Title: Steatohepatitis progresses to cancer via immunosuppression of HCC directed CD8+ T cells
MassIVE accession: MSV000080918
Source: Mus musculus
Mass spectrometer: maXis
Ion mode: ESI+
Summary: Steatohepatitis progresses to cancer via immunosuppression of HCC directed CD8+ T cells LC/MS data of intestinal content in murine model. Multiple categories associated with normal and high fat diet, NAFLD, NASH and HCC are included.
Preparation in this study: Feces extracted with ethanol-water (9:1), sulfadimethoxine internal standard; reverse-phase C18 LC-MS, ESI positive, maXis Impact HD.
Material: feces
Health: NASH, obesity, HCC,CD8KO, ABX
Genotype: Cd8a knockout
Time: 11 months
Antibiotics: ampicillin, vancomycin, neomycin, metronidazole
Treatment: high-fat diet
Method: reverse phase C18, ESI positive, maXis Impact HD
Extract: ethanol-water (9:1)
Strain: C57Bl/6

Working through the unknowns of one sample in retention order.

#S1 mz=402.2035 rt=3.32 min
140.0705:100[C7H10NO2+] 287.1404:46[C16H19N2O3+] 116.0705:40[C5H10NO2+] 86.0958:33[C5H12N+] 402.2031:21[C21H28N3O5+ (precursor)] 110.0717:19[C5H8N3+] 120.0784:19 112.0761:18[C6H10NO+] 259.1431:16[C15H19N2O2+] 201.1246:14[C9H17N2O3+] 284.1995:14 114.0377:12 231.1698:12[C11H23N2O3+] 400.2507:10 130.0860:9[C6H12NO2+] 400.1803:9 129.1062:8 183.1561:8 244.1646:8[C11H22N3O3+] 288.1346:8[C15H18N3O3+] 159.0891:8 160.0423:8
Assignment: Ion C21H28N3O5+, likely [M+H]+ of C21H27N3O5; structure open. A better scan would help confirm this. Confidence 0.76.

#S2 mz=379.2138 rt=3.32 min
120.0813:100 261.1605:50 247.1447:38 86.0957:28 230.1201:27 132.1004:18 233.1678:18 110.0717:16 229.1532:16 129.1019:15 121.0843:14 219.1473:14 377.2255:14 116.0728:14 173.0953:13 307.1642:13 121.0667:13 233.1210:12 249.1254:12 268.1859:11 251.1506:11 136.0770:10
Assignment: Low-mass fragments fit 120.0813 C8H10N+, 86.0957 C5H12N+. No formula scored well. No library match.

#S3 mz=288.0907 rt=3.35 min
288.0916:100[C12H18NO5S+ (precursor)] 228.0693:77[C10H14NO3S+ (loss of C2H4O2)] 86.0964:47[C5H12N+] 214.0191:29[C8H8NO4S+ (loss of C4H10O)] 160.0426:26[C6H10NO2S+] 116.0705:23[C5H10NO2+] 232.0308:23 229.0710:20 147.1145:13 171.1204:13 110.0695:13 120.0817:13[C8H10N+] 172.0051:10[C6H6NO3S+] 116.0556:9 136.0747:9[C8H10NO+] 84.0802:8[C5H10N+] 177.1022:8 207.0688:7[C8H15O4S+ (loss of C4H3NO)] 156.0767:7 286.1251:7 270.0798:7[C12H16NO4S+ (loss of H2O)] 146.0314:6
Assignment: Tentative composition C12H18NO5S+. A better scan would help confirm this. Confidence 0.74.

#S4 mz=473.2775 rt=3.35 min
229.1552:100[C11H21N2O3+] 473.2776:79[C25H37N4O5+ (precursor)] 160.0434:61 215.1401:35[C10H19N2O3+] 86.0962:33[C5H12N+] 217.1335:20[C13H17N2O+] 263.1396:18[C14H19N2O3+] 245.1898:13[C17H25O+] 230.1579:11 342.1982:10[C23H24N3+] 241.0325:10 120.0814:10[C8H10N+] 183.1489:10[C10H19N2O+] 106.0655:10[C7H8N+] 245.1291:10[C14H17N2O2+] 201.1223:9[C9H17N2O3+] 471.2692:9 161.0484:8 218.1404:8[C10H20NO4+] 471.2005:8 110.0716:8[C5H8N3+] 471.1371:8
Assignment: Ion C25H37N4O5+, likely [M+H]+ of C25H36N4O5; structure open. A better scan would help confirm this. Confidence 0.78.
Chance of each structure for C25H36N4O5 [M+H]+: CCC(C)C(NC(=O)C1CCCN1C(=O)C(Cc1ccccc1)NC(=O)C1CCCN1)C(=O)O (in silico) (0.14); other (0.86)

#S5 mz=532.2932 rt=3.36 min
460.2526:100[C26H38NO4S+ (loss of H8O4)] 478.2560:78 496.2766:77[C26H42NO6S+ (loss of 2 H2O)] 160.0426:57[C6H10NO2S+] 530.3013:49 159.0925:49 86.0969:45[C5H12N+] 335.2387:44 120.0807:41[C8H10N+] 530.2609:36 126.0222:36[C2H8NO3S+] 229.1511:33 136.0775:31[C5H14NOS+] 197.1328:28[C15H17+] 183.1505:27 514.2855:26[C26H44NO7S+ (loss of H2O)] 302.1449:25[C14H24NO4S+] 274.1226:23[C19H16NO+] 529.7448:21 479.2667:21[C23H43O8S+ (loss of C3H3N)] 459.2689:21 211.1500:20
Assignment: Tentative composition C26H46NO8S+. Confidence 0.63.
Chance of each structure for C26H45NO8S [M+H]+: CCC12CCC(O)CC1C(O)C(O)C1C3CCC(C(C)CCC(=O)NCCS(=O)(=O)O)C3C(O)CC12 (0.20); CC(CCC(=O)NCCS(=O)(=O)O)C1CCC2C3C(O)CC4C(O)C(O)CCC4(C)C3CC(O)C12C (0.15); CC(CCC(=O)NCCS(=O)(=O)O)C1CCC2C3C(O)C(O)C4CC(O)CCC4(C)C3CC(O)C12C (in silico) (0.03); other (0.62)

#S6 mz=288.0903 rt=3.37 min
288.0913:100[C12H18NO5S+ (precursor)] 228.0715:66 86.0956:23[C5H12N+] 116.0716:16[C5H10NO2+] 214.0175:13[C8H8NO4S+ (loss of C4H10O)] 120.0820:12[C8H10N+] 172.0073:11[C6H6NO3S+] 186.0598:10[C8H12NO2S+] 229.0641:10 232.0274:10[C8H10NO5S+ (loss of C4H8)] 270.0768:7[C12H16NO4S+ (loss of H2O)] 129.1057:6 126.0006:6[C5H4NOS+] 196.0601:6[C9H10NO4+ (loss of C3H8OS)] 163.1137:6 110.0687:5 159.0965:5 112.0791:5 156.0316:5[C3H10NO4S+] 197.1029:5 232.1392:5 204.0894:5
Assignment: Tentative composition C12H18NO5S+. A better scan would help confirm this. Confidence 0.73.

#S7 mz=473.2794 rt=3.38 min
229.1544:100[C11H21N2O3+] 160.0430:75 473.2796:65[C25H37N4O5+ (precursor)] 86.0968:33[C5H12N+] 215.1381:24[C10H19N2O3+] 201.1232:23[C9H17N2O3+] 106.0658:20[C7H8N+] 217.1314:18 229.1158:18[C10H17N2O4+] 241.0339:16 120.0811:14[C8H10N+] 263.1400:14 230.1586:13 201.0675:13[C11H9N2O2+] 333.0913:13 161.0453:12 471.2122:12 183.1147:11[C9H15N2O2+] 245.1848:11[C12H25N2O3+] 245.1275:10[C14H17N2O2+] 297.1848:10[C20H25O2+] 114.0359:9
Assignment: Tentative composition C25H37N4O5+. A better scan would help confirm this. Confidence 0.58.
Chance of each structure for C25H36N4O5 [M+H]+: CCC(C)C(NC(=O)C1CCCN1C(=O)C(Cc1ccccc1)NC(=O)C1CCCN1)C(=O)O (in silico) (0.10); other (0.90)

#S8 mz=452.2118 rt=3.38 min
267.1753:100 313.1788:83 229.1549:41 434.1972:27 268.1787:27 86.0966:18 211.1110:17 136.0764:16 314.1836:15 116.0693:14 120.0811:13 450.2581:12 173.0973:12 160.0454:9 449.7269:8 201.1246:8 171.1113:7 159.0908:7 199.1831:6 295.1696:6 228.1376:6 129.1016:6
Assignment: Low-mass fragments fit 120.0811 C8H10N+, 116.0693 C5H10NO2+, 86.0966 C5H12N+. No formula scored well. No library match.
